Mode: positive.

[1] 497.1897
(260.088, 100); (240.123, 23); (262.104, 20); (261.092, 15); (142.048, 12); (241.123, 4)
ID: Ion C24H30N2NaO8+, likely [2M+Na]+ of C12H15NO4; structure open. This ion alone may not settle the call. Observed at 190 s.
Annotated peaks: 142.048 C4H9NNaO3+; 240.123 C12H18NO4+; 260.088 C12H15NNaO4+; 262.104 C12H17NNaO4+

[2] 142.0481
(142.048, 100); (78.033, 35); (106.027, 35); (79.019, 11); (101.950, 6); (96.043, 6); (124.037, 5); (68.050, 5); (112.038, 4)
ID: Losses from the precursor: H2O to 124.037, CH2O to 112.038, 2 H2O to 106.027, CH2O2 to 96.043. Observed at 192 s.

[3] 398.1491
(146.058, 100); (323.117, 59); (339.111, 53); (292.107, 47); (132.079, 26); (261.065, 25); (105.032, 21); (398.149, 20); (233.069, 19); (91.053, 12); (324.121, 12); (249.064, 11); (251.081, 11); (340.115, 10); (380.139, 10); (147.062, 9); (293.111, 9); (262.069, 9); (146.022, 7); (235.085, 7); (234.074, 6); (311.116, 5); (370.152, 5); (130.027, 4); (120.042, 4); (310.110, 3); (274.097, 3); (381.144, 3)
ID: [M+H]+ of C24H19N3O3, probably benzomalvin E, CN1C(=O)c2ccccc2-n2c(nc3ccccc3c2=O)C1C(O)c1ccccc1. Observed at 241 s.
Annotated peaks: 91.053 C7H7+ benzyl/tropylium; 146.058 C9H8NO+; 233.069 C15H9N2O+; 235.085 C15H11N2O+; 249.064 C15H9N2O2+; 251.081 C15H11N2O2+; 261.065 C16H9N2O2+; 292.107 C17H14N3O2+ (*C1c2nc3ccccc3c(=O)n2-c2ccccc2C(=O)N1C); 311.116 C21H15N2O+ (loss of C3H5NO2); 323.117 C22H15N2O+ (loss of C2H5NO2); 339.111 C22H15N2O2+ (loss of C2H5NO); 370.152 C23H20N3O2+ (loss of CO); 380.139 C24H18N3O2+ (loss of H2O); 398.149 C24H20N3O3+ (precursor)
Structure candidates for C24H19N3O3 [M+H]+, most likely first: benzomalvin E, CN1C(=O)c2ccccc2-n2c(nc3ccccc3c2=O)C1C(O)c1ccccc1, p=71%; other, p=29%

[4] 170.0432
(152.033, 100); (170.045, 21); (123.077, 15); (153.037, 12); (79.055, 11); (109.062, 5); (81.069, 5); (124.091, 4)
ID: Losses from the precursor: H2O to 152.033. Observed at 135 s.

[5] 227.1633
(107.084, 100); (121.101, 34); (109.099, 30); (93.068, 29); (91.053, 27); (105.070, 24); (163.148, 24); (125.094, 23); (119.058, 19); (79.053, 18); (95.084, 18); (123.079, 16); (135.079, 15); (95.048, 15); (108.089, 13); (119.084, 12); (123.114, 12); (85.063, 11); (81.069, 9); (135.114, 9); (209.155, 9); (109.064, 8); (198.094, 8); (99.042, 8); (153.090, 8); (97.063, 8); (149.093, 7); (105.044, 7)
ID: Ion C13H23O3+, likely [M+H]+ of C13H22O3; structure open. Observed at 236 s.
Annotated peaks: 79.053 C6H7+; 81.069 C6H9+; 85.063 C5H9O+; 91.053 C7H7+; 95.048 C6H7O+; 105.070 C8H9+; 107.084 C8H11+; 109.064 C7H9O+; 119.084 C9H11+; 121.101 C9H13+; 123.079 C8H11O+; 153.090 C9H13O2+ (loss of C4H10O); 163.148 C12H19+ (loss of CH2O2 + H2O)

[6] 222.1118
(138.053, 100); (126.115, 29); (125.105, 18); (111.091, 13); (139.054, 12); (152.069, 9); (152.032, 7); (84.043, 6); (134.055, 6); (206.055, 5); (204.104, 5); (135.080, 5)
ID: Ion formula probably C12H16NO3+. This scan alone may not settle the call. Much of the strong signal is not assigned to this ion. Observed at 161 s.

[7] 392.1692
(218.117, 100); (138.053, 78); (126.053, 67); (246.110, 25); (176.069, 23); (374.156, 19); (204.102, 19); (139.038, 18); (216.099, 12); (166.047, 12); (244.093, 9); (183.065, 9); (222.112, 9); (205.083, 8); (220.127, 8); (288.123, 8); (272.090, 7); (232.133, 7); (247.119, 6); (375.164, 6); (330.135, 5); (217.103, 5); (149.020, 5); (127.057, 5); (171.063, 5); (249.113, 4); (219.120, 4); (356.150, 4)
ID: Ion C20H26NO7+, likely [M+H]+ of C20H25NO7; structure open. Observed at 197 s.
Annotated peaks: 139.038 C7H7O3+; 183.065 C9H11O4+; 204.102 C12H14NO2+; 218.117 C13H16NO2+; 222.112 C12H16NO3+; 232.133 C14H18NO2+; 246.110 C14H16NO3+; 249.113 C14H17O4+; 272.090 C15H14NO4+; 288.123 C16H18NO4+; 330.135 C18H20NO5+ (loss of C2H6O2); 356.150 C20H22NO5+ (loss of 2 H2O); 374.156 C20H24NO6+ (loss of H2O)

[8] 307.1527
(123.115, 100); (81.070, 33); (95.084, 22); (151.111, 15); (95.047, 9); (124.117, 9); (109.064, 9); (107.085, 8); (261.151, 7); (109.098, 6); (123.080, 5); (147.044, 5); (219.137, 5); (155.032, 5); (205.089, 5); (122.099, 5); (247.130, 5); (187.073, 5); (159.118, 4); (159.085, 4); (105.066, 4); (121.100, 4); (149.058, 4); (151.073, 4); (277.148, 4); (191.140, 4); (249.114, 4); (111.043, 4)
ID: Ion formula probably C17H23O5+. Much of the strong signal is not assigned to this ion. Observed at 238 s.

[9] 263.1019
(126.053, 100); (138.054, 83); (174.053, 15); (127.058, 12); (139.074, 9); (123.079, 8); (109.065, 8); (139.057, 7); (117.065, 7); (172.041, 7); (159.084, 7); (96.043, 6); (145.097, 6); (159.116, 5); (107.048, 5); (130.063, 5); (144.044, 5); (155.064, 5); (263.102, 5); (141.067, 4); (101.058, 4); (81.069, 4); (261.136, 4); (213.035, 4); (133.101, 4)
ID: Ion formula probably C13H15N2O4+. Much of the strong signal is not assigned to this ion. Observed at 180 s.

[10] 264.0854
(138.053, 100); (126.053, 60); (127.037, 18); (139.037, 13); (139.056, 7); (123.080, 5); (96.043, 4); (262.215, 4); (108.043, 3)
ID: Ion formula C13H14NO5+; adduct and structure open. Observed at 203 s.

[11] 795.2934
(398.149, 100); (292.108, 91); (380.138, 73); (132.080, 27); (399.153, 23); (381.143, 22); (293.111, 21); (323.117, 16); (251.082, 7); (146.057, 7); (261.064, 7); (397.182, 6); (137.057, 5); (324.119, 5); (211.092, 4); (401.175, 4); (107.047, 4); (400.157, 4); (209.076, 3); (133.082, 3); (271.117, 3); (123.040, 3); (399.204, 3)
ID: Ion formula probably C48H39N6O6+. Likely class: Pyrimidodiazepines. This ion alone may not settle the call. Observed at 229 s.
Annotated peaks: 132.080 C9H10N+; 251.082 C15H11N2O2+; 292.108 C17H14N3O2+; 323.117 C22H15N2O+; 380.138 C24H18N3O2+; 398.149 C24H20N3O3+

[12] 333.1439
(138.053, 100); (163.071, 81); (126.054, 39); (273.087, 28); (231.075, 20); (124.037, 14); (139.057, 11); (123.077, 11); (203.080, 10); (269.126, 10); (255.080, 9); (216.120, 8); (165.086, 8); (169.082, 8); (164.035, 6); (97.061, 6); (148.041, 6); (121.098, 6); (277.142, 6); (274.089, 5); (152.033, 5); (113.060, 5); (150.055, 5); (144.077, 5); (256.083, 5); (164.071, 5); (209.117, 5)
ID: Losses from the precursor: CH2O2 + H2O to 269.126. Ranked ion formulas (unconfirmed): C17H21N2O5+ (79% of fragment height). If right, neutral C17H20N2O5, [M+H]+. Assuming C17H21N2O5+: main product ions: 277.142 C16H21O4+, 273.087 C14H13N2O4+, 269.126 C16H17N2O2+, 231.075 C12H11N2O3+, 209.117 C12H17O3+, 203.080 C11H11N2O2+, 169.082 C4H13N2O5+, 165.086 C5H13N2O4+, 164.071 C9H10NO2+, 163.071 C5H11N2O4+, 152.033 C7H6NO3+, 150.055 C8H8NO2+, 138.053 C7H8NO2+, 126.054 C6H8NO2+, 123.077 C3H11N2O3+, 121.098 C4H13N2O2+, 113.060 C6H9O2+. Observed at 180 s.

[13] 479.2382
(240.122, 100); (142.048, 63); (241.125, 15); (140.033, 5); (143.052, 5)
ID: Tentatively Dihydroisoflavipucine, Cc1cc2c(c(=O)[nH]1)OC(C(O)CC(C)C)O2 (C12H17NO4, [2M+H]+). This ion alone may not settle the call. Observed at 191 s.
Annotated peaks: 140.033 C6H6NO3+; 142.048 C6H8NO3+; 240.122 C12H18NO4+

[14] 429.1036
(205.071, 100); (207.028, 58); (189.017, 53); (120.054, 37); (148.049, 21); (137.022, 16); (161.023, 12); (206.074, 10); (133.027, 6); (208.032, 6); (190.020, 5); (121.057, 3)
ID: Ranked ion formulas (unconfirmed): C19H17N4O8+ (93% of fragment height). Observed at 202 s.

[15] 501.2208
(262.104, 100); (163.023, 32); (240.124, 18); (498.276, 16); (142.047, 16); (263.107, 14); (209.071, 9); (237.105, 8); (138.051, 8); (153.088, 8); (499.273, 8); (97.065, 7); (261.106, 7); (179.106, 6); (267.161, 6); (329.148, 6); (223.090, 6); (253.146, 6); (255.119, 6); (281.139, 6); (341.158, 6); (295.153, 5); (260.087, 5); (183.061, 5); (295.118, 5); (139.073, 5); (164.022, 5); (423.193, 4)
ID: Tentatively Dihydroisoflavipucine, Cc1cc2c(c(=O)[nH]1)OC(C(O)CC(C)C)O2 (C12H17NO4, [2M+Na]+). This ion alone may not settle the call. Observed at 193 s.
Annotated peaks: 97.065 C6H9O+; 139.073 C6H12NaO2+; 142.047 C4H9NNaO3+; 163.023 C5H7O6+; 179.106 C11H15O2+; 223.090 C7H15N2O6+; 240.124 C12H18NO4+; 260.087 C12H15NNaO4+; 262.104 C12H17NNaO4+; 281.139 C15H21O5+; 295.118 C15H19O6+; 295.153 C16H23O5+; 423.193 C24H27N2O5+ (loss of H7NaO3)

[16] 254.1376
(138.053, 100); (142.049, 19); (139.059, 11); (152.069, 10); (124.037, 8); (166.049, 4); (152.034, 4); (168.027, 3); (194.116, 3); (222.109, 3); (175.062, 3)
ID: Ion formula probably C13H20NO4+. Much of the strong signal is not assigned to this ion. Observed at 173 s.

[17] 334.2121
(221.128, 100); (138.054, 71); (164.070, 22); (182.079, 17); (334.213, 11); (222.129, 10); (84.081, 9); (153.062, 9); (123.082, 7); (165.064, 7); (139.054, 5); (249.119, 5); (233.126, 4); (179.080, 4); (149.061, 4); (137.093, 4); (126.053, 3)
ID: Ranked ion formulas (unconfirmed): C18H28N3O3+ (68% of fragment height). If right, neutral C18H27N3O3, [M+H]+. Assuming C18H28N3O3+: peaks explained: 221.128 C12H17N2O2+, 182.079 C9H12NO3+, 165.064 C8H9N2O2+, 164.070 C9H10NO2+, 139.054 C11H7+, 138.054 C7H8NO2+, 84.081 C5H10N+. Observed at 230 s.

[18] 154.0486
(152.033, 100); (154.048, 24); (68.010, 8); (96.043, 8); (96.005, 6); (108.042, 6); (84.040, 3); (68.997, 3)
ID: Ranked ion formulas (unconfirmed): C7H8NO3+ (46% of fragment height). If right, neutral C7H7NO3, [M+H]+. Observed at 101 s.

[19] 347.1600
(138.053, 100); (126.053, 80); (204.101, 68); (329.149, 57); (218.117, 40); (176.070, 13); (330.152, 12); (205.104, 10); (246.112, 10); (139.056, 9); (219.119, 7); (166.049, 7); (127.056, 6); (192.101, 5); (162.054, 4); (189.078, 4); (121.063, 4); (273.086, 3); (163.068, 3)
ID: Ion C18H23N2O5+, likely [M+H]+ of C18H22N2O5; structure open. Observed at 198 s.
Annotated peaks: 126.053 C6H8NO2+; 138.053 C7H8NO2+; 162.054 C9H8NO2+; 166.049 C8H8NO3+; 176.070 C10H10NO2+; 192.101 C11H14NO2+; 204.101 C12H14NO2+; 218.117 C13H16NO2+; 246.112 C14H16NO3+; 329.149 C18H21N2O4+ (loss of H2O)

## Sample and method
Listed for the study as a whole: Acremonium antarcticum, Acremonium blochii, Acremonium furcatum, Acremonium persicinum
MS platform: impact HD
Preparation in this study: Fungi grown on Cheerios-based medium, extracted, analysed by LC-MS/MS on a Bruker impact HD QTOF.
Sample metadata: medium: Cheerios-based medium; method: LC-MS/MS, Bruker impact HD
Dataset: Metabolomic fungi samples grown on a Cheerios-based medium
Tags: Metabolomic, fungi, Microbes, Cheerios
